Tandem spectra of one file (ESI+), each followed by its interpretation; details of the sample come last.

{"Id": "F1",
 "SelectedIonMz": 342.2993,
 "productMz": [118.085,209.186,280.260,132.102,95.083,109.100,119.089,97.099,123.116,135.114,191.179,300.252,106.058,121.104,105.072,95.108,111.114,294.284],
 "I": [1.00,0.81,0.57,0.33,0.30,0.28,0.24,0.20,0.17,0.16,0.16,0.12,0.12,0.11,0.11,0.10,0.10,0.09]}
Composition C20H40NO3+; not identified further. Some main peaks are unassigned, so the spectrum may be mixed. Retention time: 7.4 min.

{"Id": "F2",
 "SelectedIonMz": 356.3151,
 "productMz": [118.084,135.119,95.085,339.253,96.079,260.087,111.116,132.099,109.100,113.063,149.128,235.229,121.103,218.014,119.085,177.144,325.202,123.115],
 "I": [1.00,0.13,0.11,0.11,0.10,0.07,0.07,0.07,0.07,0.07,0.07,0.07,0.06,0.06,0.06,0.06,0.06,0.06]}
Composition C21H42NO3+; not identified further. Some main peaks are unassigned, so the spectrum may be mixed. Retention time: 7.6 min.

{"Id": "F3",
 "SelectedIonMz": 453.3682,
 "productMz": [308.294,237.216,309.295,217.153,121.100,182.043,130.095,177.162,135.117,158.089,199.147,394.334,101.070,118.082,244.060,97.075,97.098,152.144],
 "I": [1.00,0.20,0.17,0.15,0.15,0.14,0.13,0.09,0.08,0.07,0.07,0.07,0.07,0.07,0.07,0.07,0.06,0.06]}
Low-mass fragments fit 152.144 C10H18N+, 135.117 C10H15+, 101.070 C4H9N2O+. Candidate ion formulas, none certain: C26H49N2O4+ (score 0.25, explains 55%). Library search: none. Retention time: 7.1 min.

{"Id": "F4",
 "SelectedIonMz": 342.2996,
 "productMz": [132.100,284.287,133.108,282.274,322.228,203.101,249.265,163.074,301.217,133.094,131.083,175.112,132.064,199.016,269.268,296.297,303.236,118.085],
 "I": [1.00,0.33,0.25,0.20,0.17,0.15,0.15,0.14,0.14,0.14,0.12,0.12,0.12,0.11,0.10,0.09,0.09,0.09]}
Best ion formula, uncertain: C20H40NO3+. Some main peaks are unassigned, so the spectrum may be mixed. Retention time: 7.9 min.

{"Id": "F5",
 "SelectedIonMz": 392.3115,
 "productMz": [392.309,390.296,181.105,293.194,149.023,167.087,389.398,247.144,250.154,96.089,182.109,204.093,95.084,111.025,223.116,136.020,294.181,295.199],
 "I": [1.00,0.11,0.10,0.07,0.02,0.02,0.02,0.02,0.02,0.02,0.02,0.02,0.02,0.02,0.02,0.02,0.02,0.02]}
Candidate ion formulas, none certain: C19H42N3O5+ (score 0.12, explains 71%). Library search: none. Retention time: 8.0 min.

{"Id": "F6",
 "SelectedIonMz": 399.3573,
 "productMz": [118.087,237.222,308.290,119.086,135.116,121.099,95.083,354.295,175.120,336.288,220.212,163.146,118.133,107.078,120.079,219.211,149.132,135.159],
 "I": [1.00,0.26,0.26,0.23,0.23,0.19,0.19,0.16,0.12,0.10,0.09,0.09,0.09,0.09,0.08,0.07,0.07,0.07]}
Low-mass fragments fit 149.132 C11H17+, 119.086 C9H11+, 118.133 C5H16N3+, 118.087 C5H12NO2+. Candidate ion formulas, none certain: C23H47N2O3+ (score 0.34, explains 52%). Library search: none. Retention time: 7.1 min.

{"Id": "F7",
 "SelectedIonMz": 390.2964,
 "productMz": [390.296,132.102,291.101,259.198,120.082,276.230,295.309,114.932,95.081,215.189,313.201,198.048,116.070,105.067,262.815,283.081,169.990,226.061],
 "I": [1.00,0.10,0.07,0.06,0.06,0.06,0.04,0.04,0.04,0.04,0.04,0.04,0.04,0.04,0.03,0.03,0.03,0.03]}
Low-mass fragments fit 120.082 C8H10N+, 116.070 C5H10NO2+. Commonly read as 120.082 (phenylalanine immonium), though other structures fit. Formula: undetermined. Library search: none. Retention time: 7.3 min.

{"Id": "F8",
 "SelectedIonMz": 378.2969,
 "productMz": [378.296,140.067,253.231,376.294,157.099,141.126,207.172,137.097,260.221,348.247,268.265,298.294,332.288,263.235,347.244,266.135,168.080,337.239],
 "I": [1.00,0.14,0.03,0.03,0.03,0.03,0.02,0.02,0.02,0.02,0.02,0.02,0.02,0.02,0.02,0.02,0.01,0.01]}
Low-mass fragments fit 137.097 C9H13O+. Candidate ion formulas, none certain: C18H40N3O5+ (score 0.27, explains 67%). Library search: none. Retention time: 7.5 min.

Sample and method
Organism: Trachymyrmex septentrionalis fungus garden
Mass spectrometer: maXis
Preparation in this study: Fungus gardens extracted with dichloromethane:methanol 2:1; UltiMate 3000 UPLC, Kinetex C18 1.7 um 50x2.1 mm column, maXis Q-TOF, ESI positive.
Sample: method: reverse phase C18, ESI positive, maXis Q-TOF; material: fungus garden; latitude and longitude as deposited: 34.92 N, 79.35 W; extract: dichloromethane-methanol 2:1
Dataset: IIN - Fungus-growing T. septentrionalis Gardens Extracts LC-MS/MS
